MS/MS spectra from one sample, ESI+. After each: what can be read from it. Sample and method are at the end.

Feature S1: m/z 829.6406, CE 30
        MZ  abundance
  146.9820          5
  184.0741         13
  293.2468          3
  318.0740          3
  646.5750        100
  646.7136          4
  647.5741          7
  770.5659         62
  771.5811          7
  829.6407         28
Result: The ion is C44H91N2NaO8P+. Class: Sphingolipids. tR 14.6 min.
Peak assignments: m/z 829.6407 precursor | m/z 770.5659 C41H82NNaO8P+ (loss of C3H9N) | m/z 146.9820 C2H5NaO4P+

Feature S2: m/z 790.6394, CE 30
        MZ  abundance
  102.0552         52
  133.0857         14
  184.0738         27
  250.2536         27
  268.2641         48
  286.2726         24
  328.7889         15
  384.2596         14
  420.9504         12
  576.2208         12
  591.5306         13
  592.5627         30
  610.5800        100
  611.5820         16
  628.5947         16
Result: The ion is C44H88NO10+. tR 14.6 min.

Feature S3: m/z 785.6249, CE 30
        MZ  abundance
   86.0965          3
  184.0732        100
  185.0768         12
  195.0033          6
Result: Tentative composition C45H87NO7P+. tR 14.6 min.

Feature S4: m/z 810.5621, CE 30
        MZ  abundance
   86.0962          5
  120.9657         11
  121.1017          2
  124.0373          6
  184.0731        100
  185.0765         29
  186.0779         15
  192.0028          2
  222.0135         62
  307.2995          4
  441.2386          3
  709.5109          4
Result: Tentative composition C43H82NNaO9P+. This ion alone may not settle the call. tR 14.6 min.
Peak assignments: m/z 307.2995 C21H39O+ | m/z 222.0135 C4H10NNaO6P+ | m/z 124.0373 C4H7NNaO2+ | m/z 86.0962 C5H12N+

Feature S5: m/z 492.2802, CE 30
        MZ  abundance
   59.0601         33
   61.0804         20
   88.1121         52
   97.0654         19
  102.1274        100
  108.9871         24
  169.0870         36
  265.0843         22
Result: Low-mass fragments fit 102.1274 C6H16N+, 88.1121 C5H14N+, 59.0601 C2H7N2+. The spectrum may be mixed. tR 14.6 min.

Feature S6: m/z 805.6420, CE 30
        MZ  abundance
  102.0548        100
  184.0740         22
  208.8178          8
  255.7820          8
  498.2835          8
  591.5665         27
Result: Tentative composition C44H90N2O8P+. This ion alone may not settle the call. The spectrum may be mixed. tR 14.6 min.
Peak assignments: m/z 184.0740 C5H15NO4P+ | m/z 102.0548 C4H8NO2+

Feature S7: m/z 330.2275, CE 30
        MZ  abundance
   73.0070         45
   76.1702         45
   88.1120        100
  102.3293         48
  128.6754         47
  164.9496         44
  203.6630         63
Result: Tentative composition C17H32NO5+. A better scan would help confirm this. Some main peaks are unassigned, so the spectrum may be mixed. The spectrum may be mixed. tR 14.6 min.

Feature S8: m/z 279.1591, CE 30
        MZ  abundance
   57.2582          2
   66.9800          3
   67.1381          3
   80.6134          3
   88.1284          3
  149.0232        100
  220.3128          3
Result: The ion is C16H23O4+. Class: Benzene and substituted derivatives. A better scan would help confirm this. tR 14.6 min.
Possible structures for C16H22O4 [M+H]+ (probability): 29% Dibutyl phthalate, CCCCOC(=O)c1ccccc1C(=O)OCCCC | 7% Diisobutyl phthalate, CC(C)COC(=O)c1ccccc1C(=O)OCC(C)C | 5% Octyl hydrogen phthalate, CCCCCCCCOC(=O)c1ccccc1C(=O)O | 59% something else
Peak assignments: m/z 149.0232 C8H5O3+ (loss of C8H18O)

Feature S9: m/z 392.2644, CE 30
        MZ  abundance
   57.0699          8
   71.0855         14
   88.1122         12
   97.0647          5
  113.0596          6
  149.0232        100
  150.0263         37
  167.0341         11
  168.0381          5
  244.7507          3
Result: Tentative composition C19H38NO7+. This ion alone may not settle the call. The spectrum may be mixed. tR 14.6 min.
Peak assignments: m/z 167.0341 C8H7O4+ | m/z 149.0232 C8H5O3+ | m/z 113.0596 C6H9O2+ | m/z 97.0647 C6H9O+ | m/z 88.1122 C5H14N+ | m/z 71.0855 C5H11+ | m/z 57.0699 C4H9+

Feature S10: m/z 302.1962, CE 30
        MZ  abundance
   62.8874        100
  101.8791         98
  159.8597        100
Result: Tentative composition C15H28NO5+. A better scan would help confirm this. Some main peaks are unassigned, so the spectrum may be mixed. tR 14.6 min.

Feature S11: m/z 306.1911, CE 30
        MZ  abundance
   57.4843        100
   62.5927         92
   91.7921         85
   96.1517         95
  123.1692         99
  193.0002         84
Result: Tentative composition C14H28NO6+. A better scan would help confirm this. Some main peaks are unassigned, so the spectrum may be mixed. tR 14.6 min.

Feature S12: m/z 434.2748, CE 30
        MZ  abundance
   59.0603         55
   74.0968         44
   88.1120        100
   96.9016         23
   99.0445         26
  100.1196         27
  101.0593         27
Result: Low-mass fragments fit 101.0593 C5H9O2+, 88.1120 C5H14N+, 74.0968 C4H12N+, 59.0603 C2H7N2+. The spectrum may be mixed. tR 14.6 min.

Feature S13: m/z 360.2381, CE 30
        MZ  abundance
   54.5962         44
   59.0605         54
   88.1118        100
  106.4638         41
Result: Tentative composition C18H34NO6+. A better scan would help confirm this. Some main peaks are unassigned, so the spectrum may be mixed. tR 14.6 min.

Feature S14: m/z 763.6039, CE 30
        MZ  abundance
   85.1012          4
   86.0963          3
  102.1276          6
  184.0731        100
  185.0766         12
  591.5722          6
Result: Probably PC 34:0, C42H84NO8P, as [M+H]+. The selected precursor is its M+1 isotope peak. The spectrum may be mixed. tR 14.6 min.

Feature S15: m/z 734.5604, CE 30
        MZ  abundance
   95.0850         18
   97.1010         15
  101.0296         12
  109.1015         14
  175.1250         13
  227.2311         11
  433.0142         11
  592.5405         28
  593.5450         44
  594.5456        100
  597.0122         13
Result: A weak lead: PE 35:1, C40H78NO8P, [M+H]+. The selected precursor is its M+2 isotope peak. tR 14.6 min.

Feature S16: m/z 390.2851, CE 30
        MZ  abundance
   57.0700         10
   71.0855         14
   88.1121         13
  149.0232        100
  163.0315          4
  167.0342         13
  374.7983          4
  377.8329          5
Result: Low-mass fragments fit 88.1121 C5H14N+, 71.0855 C5H11+, 57.0700 C4H9+. The spectrum may be mixed. tR 14.6 min.

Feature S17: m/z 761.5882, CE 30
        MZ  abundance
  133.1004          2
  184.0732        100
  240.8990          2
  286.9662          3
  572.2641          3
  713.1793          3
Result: Probably PE 37:1, C42H82NO8P, as [M+H]+. The selected precursor is its M+1 isotope peak. tR 14.6 min.

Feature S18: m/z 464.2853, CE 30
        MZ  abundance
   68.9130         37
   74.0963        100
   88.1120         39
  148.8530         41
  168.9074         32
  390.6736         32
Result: Tentative composition C22H42NO9+. This ion alone may not settle the call. Some main peaks are unassigned, so the spectrum may be mixed. tR 14.6 min.

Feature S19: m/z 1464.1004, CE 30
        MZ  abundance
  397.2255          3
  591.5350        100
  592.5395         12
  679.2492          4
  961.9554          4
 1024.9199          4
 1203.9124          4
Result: The ion is C80H157N2O16P2+. This ion alone may not settle the call. Some main peaks are unassigned, so the spectrum may be mixed. tR 14.6 min.

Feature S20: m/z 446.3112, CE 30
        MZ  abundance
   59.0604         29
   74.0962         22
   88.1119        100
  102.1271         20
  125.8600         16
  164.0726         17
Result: Low-mass fragments fit 88.1119 C5H14N+, 74.0962 C4H12N+, 59.0604 C2H7N2+. The spectrum may be mixed. tR 14.6 min.

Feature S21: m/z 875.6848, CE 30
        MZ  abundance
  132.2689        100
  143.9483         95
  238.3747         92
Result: Tentative composition C48H96N2O9P+. A better scan would help confirm this. Some main peaks are unassigned, so the spectrum may be mixed. tR 14.6 min.

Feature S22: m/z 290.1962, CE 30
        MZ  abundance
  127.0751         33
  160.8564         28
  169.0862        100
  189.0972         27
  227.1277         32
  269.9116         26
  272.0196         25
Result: Tentative composition C14H28NO5+. A better scan would help confirm this. Some main peaks are unassigned, so the spectrum may be mixed. The spectrum may be mixed. tR 14.6 min.

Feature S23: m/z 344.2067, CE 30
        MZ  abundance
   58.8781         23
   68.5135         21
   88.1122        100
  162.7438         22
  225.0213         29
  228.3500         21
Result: Tentative composition C17H30NO6+. This ion alone may not settle the call. Some main peaks are unassigned, so the spectrum may be mixed. The spectrum may be mixed. tR 14.6 min.

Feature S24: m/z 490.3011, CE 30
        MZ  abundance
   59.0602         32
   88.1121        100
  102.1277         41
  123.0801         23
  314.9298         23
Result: Low-mass fragments fit 123.0801 C8H11O+, 102.1277 C6H16N+, 88.1121 C5H14N+, 59.0602 C2H7N2+. The spectrum may be mixed. tR 14.6 min.

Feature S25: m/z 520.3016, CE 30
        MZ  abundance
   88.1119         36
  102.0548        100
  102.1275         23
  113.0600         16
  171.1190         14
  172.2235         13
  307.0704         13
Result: Low-mass fragments fit 113.0600 C6H9O2+, 102.1275 C6H16N+, 102.0548 C4H8NO2+, 88.1119 C5H14N+. Ranked ion formulas (unconfirmed): C27H42N3O7+ (score 0.29, explains 69%). The spectrum may be mixed. tR 14.6 min.

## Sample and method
Species: Caenorhabditis elegans
MS platform: Thermo Orbitrap ID-X Tribrid
Method: positive mode lipidomics, C18
Time: day 1 adult
Genotype: osm-8(dr170) mutant
Medium: NGM plates with OP50, 51 mM NaCl
Material: whole worms (day 1 adults)
This injection: sample source: C.Elegans tissue
Study: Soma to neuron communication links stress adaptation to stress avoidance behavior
